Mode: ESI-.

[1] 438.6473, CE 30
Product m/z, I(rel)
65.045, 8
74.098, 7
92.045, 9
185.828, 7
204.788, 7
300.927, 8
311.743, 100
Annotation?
Reads as inorganic or metal-containing ion. Observed at 1.3 min.

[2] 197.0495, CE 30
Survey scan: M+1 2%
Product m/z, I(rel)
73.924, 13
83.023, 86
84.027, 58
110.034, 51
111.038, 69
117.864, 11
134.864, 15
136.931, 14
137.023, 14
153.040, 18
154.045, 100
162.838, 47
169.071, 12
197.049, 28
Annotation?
Low-mass fragments fit 110.034 C4H4N3O-, 83.023 C3H3N2O-. Formula: undetermined. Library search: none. Observed at 3.4 min.

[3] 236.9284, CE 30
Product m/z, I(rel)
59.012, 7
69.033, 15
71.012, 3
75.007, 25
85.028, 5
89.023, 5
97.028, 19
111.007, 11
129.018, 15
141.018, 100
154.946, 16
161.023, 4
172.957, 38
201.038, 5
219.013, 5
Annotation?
Formula: undetermined. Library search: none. The spectrum may be mixed. Observed at 6.9 min.

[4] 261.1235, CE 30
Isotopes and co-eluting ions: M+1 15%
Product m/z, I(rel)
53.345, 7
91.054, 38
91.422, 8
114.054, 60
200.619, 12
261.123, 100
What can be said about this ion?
Tentative composition C14H17N2O3-. Observed at 7.0 min.
Fragment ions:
- m/z 261.123 C14H17N2O3- precursor
- m/z 114.054 C5H8NO2-
- m/z 91.054 C7H7-

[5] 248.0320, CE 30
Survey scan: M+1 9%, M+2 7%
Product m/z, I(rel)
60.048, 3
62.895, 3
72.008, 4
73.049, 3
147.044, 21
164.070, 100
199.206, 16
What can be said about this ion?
Formula candidates: C9H11ClNO5- (64% of fragment height). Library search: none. Observed at 7.0 min.

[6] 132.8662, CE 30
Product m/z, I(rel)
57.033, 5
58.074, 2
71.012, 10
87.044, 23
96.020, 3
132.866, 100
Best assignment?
Formula: undetermined. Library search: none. The spectrum may be mixed. Observed at 8.2 min.

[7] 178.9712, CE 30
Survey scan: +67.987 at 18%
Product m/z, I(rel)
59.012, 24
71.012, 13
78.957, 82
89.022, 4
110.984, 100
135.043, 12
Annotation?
Formula: undetermined. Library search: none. Observed at 8.4 min.

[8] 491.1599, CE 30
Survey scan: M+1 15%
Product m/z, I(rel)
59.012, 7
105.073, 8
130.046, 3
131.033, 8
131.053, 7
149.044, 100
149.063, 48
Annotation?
Formula candidates: C25H26F3N2O3S- (100% of fragment height). The first would be C25H27F3N2O3S as [M-H]-. Under C25H26F3N2O3S-: assigned ions: 149.063 C6H13O2S-, 131.053 C6H11OS-, 131.033 C6H8FS-, 105.073 C5H13S-, 59.012 C2H3O2-. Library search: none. Observed at 9.0 min.

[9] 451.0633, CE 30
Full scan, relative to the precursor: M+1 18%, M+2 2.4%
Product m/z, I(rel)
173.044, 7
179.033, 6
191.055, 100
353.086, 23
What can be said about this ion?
Mass differences fit H3PO4 to 353.086. Formula candidates: C16H20O13P- (86% of fragment height); C17H16N4O9P- (86% of fragment height). The first would be C16H21O13P as [M-H]-. Under C16H20O13P-: assigned ions: 353.086 C16H17O9-, 191.055 C7H11O6-, 179.033 C9H7O4-, 173.044 C7H9O5-. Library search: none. Observed at 9.5 min.

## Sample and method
Acquired on: Thermo Q Exactive Plus Orbitrap
Study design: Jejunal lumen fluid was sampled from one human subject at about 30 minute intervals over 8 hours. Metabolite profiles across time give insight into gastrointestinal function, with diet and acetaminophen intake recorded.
Run type: pooled QC
Method: HILIC, negative mode
Run details: material: Jejunum
Study: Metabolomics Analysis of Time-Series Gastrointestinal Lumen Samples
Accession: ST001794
